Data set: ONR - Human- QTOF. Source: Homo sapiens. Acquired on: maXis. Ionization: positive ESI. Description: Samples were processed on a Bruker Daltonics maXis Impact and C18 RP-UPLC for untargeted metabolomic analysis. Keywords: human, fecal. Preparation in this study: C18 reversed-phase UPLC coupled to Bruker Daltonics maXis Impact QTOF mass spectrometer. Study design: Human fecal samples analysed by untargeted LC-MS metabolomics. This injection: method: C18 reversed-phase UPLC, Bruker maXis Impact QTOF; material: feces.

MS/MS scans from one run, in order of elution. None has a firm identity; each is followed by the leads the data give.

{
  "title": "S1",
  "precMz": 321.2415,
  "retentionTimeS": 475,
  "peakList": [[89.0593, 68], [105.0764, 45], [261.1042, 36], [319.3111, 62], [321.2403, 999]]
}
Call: The ion is C18H34NaO3+. Another ion of the same compound would help confirm this.

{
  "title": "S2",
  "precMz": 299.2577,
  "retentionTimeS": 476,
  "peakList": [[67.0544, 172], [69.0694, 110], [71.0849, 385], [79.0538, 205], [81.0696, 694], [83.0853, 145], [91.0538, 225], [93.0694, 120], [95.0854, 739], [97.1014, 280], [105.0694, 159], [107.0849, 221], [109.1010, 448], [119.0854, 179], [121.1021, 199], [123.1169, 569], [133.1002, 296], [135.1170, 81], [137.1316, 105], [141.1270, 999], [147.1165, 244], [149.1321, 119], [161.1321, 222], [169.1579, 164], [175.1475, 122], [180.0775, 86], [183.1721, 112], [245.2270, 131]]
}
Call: Tentatively 10-Oxooctadecanoic acid, CCCCCCCCC(=O)CCCCCCCCC(=O)O (C18H34O3, [M+H]+). Likely class: Fatty Acyls. Estimated probability 0.65.
Fragment ions: 245.2270 = C18H29+ (loss of 3 H2O); 183.1721 = C12H23O+; 169.1579 = C11H21O+; 161.1321 = C12H17+; 149.1321 = C11H17+; 147.1165 = C11H15+; 141.1270 = C9H17O+; 137.1316 = C10H17+; 135.1170 = C10H15+; 133.1002 = C10H13+; 123.1169 = C9H15+; 121.1021 = C9H13+; 119.0854 = C9H11+; 109.1010 = C8H13+; 107.0849 = C8H11+; 105.0694 = C8H9+; 97.1014 = C7H13+; 95.0854 = C7H11+; 93.0694 = C7H9+; 91.0538 = C7H7+; 83.0853 = C6H11+; 81.0696 = C6H9+; 79.0538 = C6H7+; 71.0849 = C5H11+; 69.0694 = C5H9+; 67.0544 = C5H7+
Chance of each structure for C18H34O3 [M+H]+: 10-Oxooctadecanoic acid, CCCCCCCCC(=O)CCCCCCCCC(=O)O, p=0.65; none of these, p=0.35

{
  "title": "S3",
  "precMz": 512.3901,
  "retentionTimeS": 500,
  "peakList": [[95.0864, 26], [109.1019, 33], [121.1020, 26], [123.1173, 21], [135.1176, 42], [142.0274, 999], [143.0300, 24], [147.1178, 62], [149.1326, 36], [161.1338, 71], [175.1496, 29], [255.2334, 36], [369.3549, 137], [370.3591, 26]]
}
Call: Ion C29H55NO4P+, likely [M+H]+ of C29H54NO4P; structure open. Likely class: Steroids and steroid derivatives. Estimated probability 0.80.
Fragment ions: 369.3549 = C27H45+; 161.1338 = C12H17+; 147.1178 = C11H15+; 135.1176 = C10H15+
Chance of each structure for C29H54NO4P [M+H]+: CC(C)CCCC(C)C1CCC2C3CCC4CC(OP(=O)(O)OCCN)CCC4(C)C3CCC12C (in silico), p=0.16; none of these, p=0.84

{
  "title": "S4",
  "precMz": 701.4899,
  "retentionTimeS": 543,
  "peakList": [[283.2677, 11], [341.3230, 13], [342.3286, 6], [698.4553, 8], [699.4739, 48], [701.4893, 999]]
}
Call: Tentative composition C36H72NNaO8P+. What was isolated is the M+1 isotope of that ion.

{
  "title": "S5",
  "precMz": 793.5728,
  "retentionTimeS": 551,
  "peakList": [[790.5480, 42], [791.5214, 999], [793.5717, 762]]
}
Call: The ion is C44H83NaO8P+. Another ion of the same compound would help confirm this.

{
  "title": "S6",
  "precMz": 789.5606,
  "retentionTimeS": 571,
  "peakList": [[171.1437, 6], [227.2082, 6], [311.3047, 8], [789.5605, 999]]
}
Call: Tentative composition C48H78NaO7+. Another ion of the same compound would help confirm this.

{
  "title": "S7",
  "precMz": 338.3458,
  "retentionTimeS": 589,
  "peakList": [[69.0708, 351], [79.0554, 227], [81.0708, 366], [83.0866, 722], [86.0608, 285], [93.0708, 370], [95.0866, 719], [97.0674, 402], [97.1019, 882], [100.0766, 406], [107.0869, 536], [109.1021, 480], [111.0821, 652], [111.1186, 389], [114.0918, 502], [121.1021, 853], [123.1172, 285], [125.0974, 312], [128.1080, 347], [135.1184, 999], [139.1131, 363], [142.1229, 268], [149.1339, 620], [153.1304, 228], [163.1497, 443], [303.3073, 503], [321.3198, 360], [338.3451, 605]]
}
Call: Tentatively the lipid FA 22:1 amide (C22H43NO, [M+H]+). Estimated probability 0.98.
Fragment ions: 338.3451 = C22H44NO+ (precursor); 303.3073 = C22H39+ (loss of H2O + NH3); 163.1497 = C12H19+; 149.1339 = C11H17+; 142.1229 = C8H16NO+; 139.1131 = C9H15O+; 135.1184 = C10H15+; 128.1080 = C7H14NO+; 125.0974 = C8H13O+; 123.1172 = C9H15+; 121.1021 = C9H13+; 114.0918 = C6H12NO+; 111.1186 = C8H15+; 111.0821 = C7H11O+; 109.1021 = C8H13+; 107.0869 = C8H11+; 100.0766 = C5H10NO+; 97.1019 = C7H13+; 95.0866 = C7H11+; 93.0708 = C7H9+; 86.0608 = C4H8NO+; 83.0866 = C6H11+; 81.0708 = C6H9+; 79.0554 = C6H7+; 69.0708 = C5H9+

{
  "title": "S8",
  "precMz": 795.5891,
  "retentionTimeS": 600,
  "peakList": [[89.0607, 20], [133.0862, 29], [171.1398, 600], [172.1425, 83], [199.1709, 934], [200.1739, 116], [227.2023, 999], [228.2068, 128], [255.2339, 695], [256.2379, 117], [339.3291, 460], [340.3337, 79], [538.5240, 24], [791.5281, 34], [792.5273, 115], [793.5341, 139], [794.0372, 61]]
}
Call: Tentatively CCCCCCCCCCCC(=O)OCCOCCOCCOCCOCCOCCOCCOCCOCCOCCOC(=O)CCCCCCCCC or a related isomer (C42H82O13, [M+H]+). Estimated probability 0.65.
Fragment ions: 339.3291 = C22H43O2+; 255.2339 = C16H31O2+; 227.2023 = C14H27O2+; 199.1709 = C12H23O2+
Chance of each structure for C42H82O13 [M+H]+: CCCCCCCCCCCC(=O)OCCOCCOCCOCCOCCOCCOCCOCCOCCOCCOC(=O)CCCCCCCCC, p=0.65; none of these, p=0.35

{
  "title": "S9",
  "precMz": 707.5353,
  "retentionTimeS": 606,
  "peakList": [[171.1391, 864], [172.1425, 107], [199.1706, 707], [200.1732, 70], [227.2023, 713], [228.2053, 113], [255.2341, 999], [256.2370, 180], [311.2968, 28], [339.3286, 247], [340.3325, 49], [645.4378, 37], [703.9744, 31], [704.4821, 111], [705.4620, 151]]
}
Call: Tentative composition C38H75O11+. Estimated probability 0.54.
Fragment ions: 339.3286 = C22H43O2+; 255.2341 = C16H31O2+; 227.2023 = C14H27O2+; 199.1706 = C12H23O2+; 171.1391 = C10H19O2+
Chance of each structure for C38H74O11 [M+H]+: CCCCCCCCCCCCCC(=O)OCCOCCOCCOCCOCCOCCOCCOCCOC(=O)CCCCCCC (in silico), p=0.14; none of these, p=0.86

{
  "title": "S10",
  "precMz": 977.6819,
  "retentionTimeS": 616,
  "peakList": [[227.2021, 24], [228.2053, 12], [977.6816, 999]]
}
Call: Ion C50H98NaO16+, likely [M+Na]+ of C50H98O16; structure open. Another ion of the same compound would help confirm this. Estimated probability 0.82.
Fragment ions: 977.6816 = C50H98NaO16+ (precursor); 227.2021 = C14H27O2+

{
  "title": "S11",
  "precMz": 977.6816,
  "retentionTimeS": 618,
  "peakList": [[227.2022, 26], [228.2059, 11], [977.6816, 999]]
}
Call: Ion C50H98NaO16+, likely [M+Na]+ of C50H98O16; structure open. Another ion of the same compound would help confirm this. Estimated probability 0.74.
Fragment ions: 977.6816 = C50H98NaO16+ (precursor); 227.2022 = C14H27O2+

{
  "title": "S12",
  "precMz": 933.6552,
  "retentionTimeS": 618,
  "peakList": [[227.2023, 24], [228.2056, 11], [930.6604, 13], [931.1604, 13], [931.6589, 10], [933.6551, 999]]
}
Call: Tentative composition C48H94NaO15+. Another ion of the same compound would help confirm this.

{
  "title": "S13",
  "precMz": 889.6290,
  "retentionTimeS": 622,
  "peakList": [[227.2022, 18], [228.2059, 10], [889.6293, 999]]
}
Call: Tentatively CCCCCCCCCCCCCCCC(=O)OCCOCCOCCOCCOCCOCCOCCOCCOCCOCCOCCOC(=O)CCCCCCC or a related isomer (C46H90O14, [M+Na]+). Another ion of the same compound would help confirm this. Estimated probability 0.51.
Fragment ions: 889.6293 = C46H90NaO14+ (precursor); 227.2022 = C14H27O2+

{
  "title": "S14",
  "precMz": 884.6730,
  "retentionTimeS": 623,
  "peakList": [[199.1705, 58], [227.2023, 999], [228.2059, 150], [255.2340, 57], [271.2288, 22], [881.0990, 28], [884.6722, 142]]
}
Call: Ion C46H94NO14+, likely [M+NH4]+ of C46H90O14; structure open. Estimated probability 0.94.
Fragment ions: 884.6722 = C46H94NO14+ (precursor); 255.2340 = C16H31O2+; 227.2023 = C14H27O2+; 199.1705 = C12H23O2+
Chance of each structure for C46H90O14 [M+NH4]+: CCCCCCCCCCCC(=O)OCCOCCOCCOCCOCCOCCOCCOCCOCCOCCOCCOC(=O)CCCCCCCCCCC, p=0.30; CCCCCCCCCCCCCC(=O)OCCOCCOCCOCCOCCOCCOCCOCCOCCOCCOCCOC(=O)CCCCCCCCC (in silico), p=0.08; none of these, p=0.62

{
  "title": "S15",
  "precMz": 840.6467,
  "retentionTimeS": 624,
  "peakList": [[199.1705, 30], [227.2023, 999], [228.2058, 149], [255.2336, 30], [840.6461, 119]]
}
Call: [M+NH4]+ of C44H86O13; probably CCCCCCCCCCCC(=O)OCCOCCOCCOCCOCCOCCOCCOCCOCCOCCOC(=O)CCCCCCCCCCC or a near isomer. Estimated probability 0.79.
Fragment ions: 840.6461 = C44H90NO13+ (precursor); 227.2023 = C14H27O2+
Chance of each structure for C44H86O13 [M+NH4]+: CCCCCCCCCCCC(=O)OCCOCCOCCOCCOCCOCCOCCOCCOCCOCCOC(=O)CCCCCCCCCCC, p=0.79; none of these, p=0.21

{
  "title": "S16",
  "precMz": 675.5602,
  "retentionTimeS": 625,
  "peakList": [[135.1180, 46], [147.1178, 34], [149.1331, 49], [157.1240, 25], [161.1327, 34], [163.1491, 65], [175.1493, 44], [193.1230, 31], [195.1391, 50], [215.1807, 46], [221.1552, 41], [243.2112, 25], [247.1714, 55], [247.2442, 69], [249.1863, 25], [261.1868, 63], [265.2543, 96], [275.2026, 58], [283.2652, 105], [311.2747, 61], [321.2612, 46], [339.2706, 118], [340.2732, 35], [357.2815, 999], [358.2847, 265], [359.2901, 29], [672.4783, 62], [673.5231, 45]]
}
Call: Ion C42H75O6+, likely [M+H]+ of C42H74O6; structure open. Likely class: Steroids and steroid derivatives. Estimated probability 0.88.
Fragment ions: 357.2815 = C24H37O2+; 339.2706 = C24H35O+; 321.2612 = C17H37O5+; 311.2747 = C23H35+; 283.2652 = C18H35O2+; 275.2026 = C18H27O2+; 265.2543 = C18H33O+; 261.1868 = C17H25O2+; 247.2442 = C18H31+; 247.1714 = C16H23O2+; 221.1552 = C14H21O2+; 215.1807 = C16H23+; 195.1391 = C12H19O2+; 175.1493 = C13H19+; 163.1491 = C12H19+; 149.1331 = C11H17+; 135.1180 = C10H15+
Chance of each structure for C42H74O6 [M+H]+: CCCCCCC(O)CCCCCCCCCCC(=O)OC1CCC2(C)C(CCC3C2CC(O)C2(C)C(C(C)CCC(=O)O)CCC32)C1 (in silico), p=0.08; CCCCCCC(O)CCCCCCCCCCC(=O)OC1CCC2(C)C(C1)CC(O)C1C2CCC2(C)C(C(C)CCC(=O)O)CCC12 (in silico), p=0.06; none of these, p=0.86

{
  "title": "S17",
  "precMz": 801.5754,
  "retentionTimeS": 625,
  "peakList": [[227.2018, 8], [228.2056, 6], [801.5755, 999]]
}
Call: Ion C42H82NaO12+, likely [M+Na]+ of C42H82O12; structure open. Another ion of the same compound would help confirm this. Estimated probability 0.81.
Fragment ions: 801.5755 = C42H82NaO12+ (precursor); 227.2018 = C14H27O2+

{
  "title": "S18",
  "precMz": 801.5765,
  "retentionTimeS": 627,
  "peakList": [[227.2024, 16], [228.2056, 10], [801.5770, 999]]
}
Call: Tentatively CCCCCCCCCCCC(=O)OCCOCCOCCOCCOCCOCCOCCOCCOCCOC(=O)CCCCCCCCCCC or a related isomer (C42H82O12, [M+Na]+). Another ion of the same compound would help confirm this. Estimated probability 0.52.
Fragment ions: 801.5770 = C42H82NaO12+ (precursor); 227.2024 = C14H27O2+

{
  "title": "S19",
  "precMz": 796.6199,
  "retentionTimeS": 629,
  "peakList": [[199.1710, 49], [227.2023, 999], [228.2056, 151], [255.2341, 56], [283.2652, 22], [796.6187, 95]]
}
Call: Tentatively CCCCCCCCCCCC(=O)OCCOCCOCCOCCOCCOCCOCCOCCOCCOC(=O)CCCCCCCCCCC or a related isomer (C42H82O12, [M+NH4]+). Estimated probability 0.59.
Fragment ions: 796.6187 = C42H86NO12+ (precursor); 255.2341 = C16H31O2+; 227.2023 = C14H27O2+; 199.1710 = C12H23O2+
Chance of each structure for C42H82O12 [M+NH4]+: CCCCCCCCCCCC(=O)OCCOCCOCCOCCOCCOCCOCCOCCOCCOC(=O)CCCCCCCCCCC, p=0.59; CCCCCCCCCCCCCC(=O)OCCOCCOCCOCCOCCOCCOCCOCCOCCOC(=O)CCCCCCCCC (in silico), p=0.03; none of these, p=0.38
